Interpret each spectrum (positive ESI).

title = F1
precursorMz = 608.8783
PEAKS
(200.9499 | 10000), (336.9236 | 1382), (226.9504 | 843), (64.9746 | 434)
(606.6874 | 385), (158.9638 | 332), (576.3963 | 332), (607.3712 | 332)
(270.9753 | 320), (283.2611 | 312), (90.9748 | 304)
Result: Likely inorganic or metal-containing ion. (p = 0.80). It comes off at 731 s.

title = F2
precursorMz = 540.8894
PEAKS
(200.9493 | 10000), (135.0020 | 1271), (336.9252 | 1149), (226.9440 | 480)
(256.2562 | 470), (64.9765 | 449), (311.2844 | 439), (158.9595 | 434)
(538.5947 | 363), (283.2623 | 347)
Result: Likely inorganic or metal-containing ion. (p = 0.80). It comes off at 698 s.

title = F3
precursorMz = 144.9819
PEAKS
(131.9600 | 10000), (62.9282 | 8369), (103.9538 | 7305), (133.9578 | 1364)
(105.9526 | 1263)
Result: Likely inorganic or metal-containing ion. (p = 0.80). It comes off at 650 s.

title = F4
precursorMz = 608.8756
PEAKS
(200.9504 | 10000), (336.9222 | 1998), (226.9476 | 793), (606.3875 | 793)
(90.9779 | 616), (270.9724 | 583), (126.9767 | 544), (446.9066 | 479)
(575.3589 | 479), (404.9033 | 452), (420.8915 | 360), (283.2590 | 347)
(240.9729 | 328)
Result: Likely inorganic or metal-containing ion. (p = 0.80). It comes off at 726 s.

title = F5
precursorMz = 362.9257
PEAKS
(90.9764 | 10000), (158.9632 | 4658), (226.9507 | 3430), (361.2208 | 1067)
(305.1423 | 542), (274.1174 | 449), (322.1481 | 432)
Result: Likely inorganic or metal-containing ion. (p = 0.80). It comes off at 732 s.

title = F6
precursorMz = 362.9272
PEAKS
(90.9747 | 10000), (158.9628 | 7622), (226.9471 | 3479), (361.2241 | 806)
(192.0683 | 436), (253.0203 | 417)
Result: Likely inorganic or metal-containing ion. (p = 0.80). It comes off at 698 s.

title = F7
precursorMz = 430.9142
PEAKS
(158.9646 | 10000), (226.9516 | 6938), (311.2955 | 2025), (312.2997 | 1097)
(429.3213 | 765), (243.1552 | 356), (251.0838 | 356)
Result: Likely inorganic or metal-containing ion. (p = 0.80). It comes off at 732 s.

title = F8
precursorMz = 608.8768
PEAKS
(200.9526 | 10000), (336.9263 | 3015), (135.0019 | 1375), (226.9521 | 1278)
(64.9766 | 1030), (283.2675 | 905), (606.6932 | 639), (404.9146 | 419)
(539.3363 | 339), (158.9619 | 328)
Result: Likely inorganic or metal-containing ion. (p = 0.80). It comes off at 732 s.

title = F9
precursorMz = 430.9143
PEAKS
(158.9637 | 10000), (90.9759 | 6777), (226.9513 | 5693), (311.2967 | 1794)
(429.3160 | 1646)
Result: Likely salt cluster ion: C6H6O12Na7+. (p = 0.84). It comes off at 735 s.

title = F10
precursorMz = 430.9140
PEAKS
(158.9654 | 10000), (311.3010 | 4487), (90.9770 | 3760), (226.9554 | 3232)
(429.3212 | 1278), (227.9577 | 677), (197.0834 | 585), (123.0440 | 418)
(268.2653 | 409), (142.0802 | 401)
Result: Likely inorganic or metal-containing ion. (p = 0.80). It comes off at 690 s.

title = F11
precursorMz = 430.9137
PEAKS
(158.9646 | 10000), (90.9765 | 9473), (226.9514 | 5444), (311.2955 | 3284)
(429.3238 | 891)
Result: Likely salt cluster ion: C6H6O12Na7+. (p = 0.84). It comes off at 734 s.

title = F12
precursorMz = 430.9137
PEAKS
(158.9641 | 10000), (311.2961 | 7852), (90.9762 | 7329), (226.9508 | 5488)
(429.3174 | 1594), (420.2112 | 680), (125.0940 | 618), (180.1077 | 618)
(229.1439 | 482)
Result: Likely salt cluster ion: C6H6O12Na7+. (p = 0.84). It comes off at 669 s.

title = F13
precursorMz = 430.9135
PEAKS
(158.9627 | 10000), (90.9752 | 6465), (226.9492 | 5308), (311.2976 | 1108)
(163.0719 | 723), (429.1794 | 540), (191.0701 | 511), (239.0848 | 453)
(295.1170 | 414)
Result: Likely salt cluster ion: C6H6O12Na7+. (p = 0.84). It comes off at 707 s.

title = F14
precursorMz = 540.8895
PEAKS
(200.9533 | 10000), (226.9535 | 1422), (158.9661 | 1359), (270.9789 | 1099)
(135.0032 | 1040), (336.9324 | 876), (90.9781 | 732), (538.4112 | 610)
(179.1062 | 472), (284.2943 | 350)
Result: Likely inorganic or metal-containing ion. (p = 0.80). It comes off at 734 s.

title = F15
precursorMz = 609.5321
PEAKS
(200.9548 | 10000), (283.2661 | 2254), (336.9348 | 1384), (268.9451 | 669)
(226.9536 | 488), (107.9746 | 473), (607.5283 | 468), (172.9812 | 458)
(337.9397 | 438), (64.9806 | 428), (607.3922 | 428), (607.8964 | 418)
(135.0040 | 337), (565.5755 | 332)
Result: Likely inorganic or metal-containing ion. (p = 0.80). It comes off at 690 s.

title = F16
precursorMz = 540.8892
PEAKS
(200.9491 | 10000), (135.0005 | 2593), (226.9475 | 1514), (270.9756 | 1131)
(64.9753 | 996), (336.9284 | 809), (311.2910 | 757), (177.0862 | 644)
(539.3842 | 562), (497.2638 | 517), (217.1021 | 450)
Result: Likely inorganic or metal-containing ion. (p = 0.80). It comes off at 697 s.

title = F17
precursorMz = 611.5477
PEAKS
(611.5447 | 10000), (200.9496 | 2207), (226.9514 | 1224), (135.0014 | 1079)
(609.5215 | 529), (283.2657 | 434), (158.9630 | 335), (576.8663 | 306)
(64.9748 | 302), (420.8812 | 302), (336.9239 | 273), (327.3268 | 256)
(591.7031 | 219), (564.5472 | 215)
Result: Likely inorganic or metal-containing ion. (p = 0.65). It comes off at 724 s.

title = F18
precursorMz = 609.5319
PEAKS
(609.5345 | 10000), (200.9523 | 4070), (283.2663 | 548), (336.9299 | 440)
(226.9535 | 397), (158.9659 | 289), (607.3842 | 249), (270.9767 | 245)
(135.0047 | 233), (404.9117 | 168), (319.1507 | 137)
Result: Likely inorganic or metal-containing ion. (p = 0.80). It comes off at 688 s.

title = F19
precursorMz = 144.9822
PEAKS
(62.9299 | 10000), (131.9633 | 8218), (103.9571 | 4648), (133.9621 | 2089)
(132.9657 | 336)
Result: Likely inorganic or metal-containing ion. (p = 0.80). It comes off at 665 s.

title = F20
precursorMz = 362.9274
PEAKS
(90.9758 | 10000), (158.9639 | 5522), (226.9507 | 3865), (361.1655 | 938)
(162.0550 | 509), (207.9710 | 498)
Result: Likely inorganic or metal-containing ion. (p = 0.80). It comes off at 678 s.

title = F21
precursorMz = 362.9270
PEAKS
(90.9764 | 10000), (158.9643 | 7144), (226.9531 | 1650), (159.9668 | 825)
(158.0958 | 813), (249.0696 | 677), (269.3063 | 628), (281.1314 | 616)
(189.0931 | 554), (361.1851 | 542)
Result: Likely salt cluster ion: C5H5O10Na6+. (p = 0.94). It comes off at 682 s.

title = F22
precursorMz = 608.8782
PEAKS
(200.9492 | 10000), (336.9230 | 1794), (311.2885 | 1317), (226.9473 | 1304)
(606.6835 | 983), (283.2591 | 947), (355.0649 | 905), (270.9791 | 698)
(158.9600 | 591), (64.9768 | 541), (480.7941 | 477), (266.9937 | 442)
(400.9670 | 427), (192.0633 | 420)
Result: Likely inorganic or metal-containing ion. (p = 0.80). It comes off at 696 s.

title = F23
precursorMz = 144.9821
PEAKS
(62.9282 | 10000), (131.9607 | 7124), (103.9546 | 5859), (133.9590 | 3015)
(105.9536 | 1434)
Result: Likely inorganic or metal-containing ion. (p = 0.80). It comes off at 647 s.

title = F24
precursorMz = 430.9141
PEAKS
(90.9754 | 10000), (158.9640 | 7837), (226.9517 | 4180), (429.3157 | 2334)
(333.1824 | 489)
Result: Likely salt cluster ion: C6H6O12Na7+. (p = 0.84). It comes off at 716 s.

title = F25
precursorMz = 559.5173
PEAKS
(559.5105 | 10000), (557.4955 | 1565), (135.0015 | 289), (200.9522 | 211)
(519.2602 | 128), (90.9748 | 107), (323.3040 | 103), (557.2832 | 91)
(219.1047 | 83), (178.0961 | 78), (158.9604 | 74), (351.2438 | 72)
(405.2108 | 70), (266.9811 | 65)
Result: Likely inorganic or metal-containing ion. (p = 0.80). It comes off at 649 s.

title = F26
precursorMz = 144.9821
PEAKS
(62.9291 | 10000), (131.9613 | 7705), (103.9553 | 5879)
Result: Likely inorganic or metal-containing ion. (p = 0.80). It comes off at 668 s.

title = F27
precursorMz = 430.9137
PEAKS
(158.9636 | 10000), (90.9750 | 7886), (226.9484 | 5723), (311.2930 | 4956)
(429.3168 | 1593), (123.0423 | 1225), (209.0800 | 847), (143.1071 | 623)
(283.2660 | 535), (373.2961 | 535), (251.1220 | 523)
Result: Likely salt cluster ion: C6H6O12Na7+. (p = 0.84). It comes off at 672 s.

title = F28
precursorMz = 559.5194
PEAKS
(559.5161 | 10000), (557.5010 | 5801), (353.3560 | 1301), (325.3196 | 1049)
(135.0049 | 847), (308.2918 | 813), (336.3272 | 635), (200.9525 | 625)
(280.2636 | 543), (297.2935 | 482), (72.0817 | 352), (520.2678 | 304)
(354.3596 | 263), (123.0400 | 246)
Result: Likely inorganic or metal-containing ion. (p = 0.80). It comes off at 662 s.

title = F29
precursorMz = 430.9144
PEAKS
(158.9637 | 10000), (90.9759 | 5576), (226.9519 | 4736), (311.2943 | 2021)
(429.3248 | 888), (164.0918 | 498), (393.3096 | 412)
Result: Likely salt cluster ion: C6H6O12Na7+. (p = 0.84). It comes off at 670 s.

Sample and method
Species: Pseudomonas aeruginosa
Instrument: impact HD
Strain: SH3A (clinical isolate)
Material: culture in artificial sputum medium
Time: 48 h
Medium: dialyzed mucin SCFM2 artificial sputum medium
Data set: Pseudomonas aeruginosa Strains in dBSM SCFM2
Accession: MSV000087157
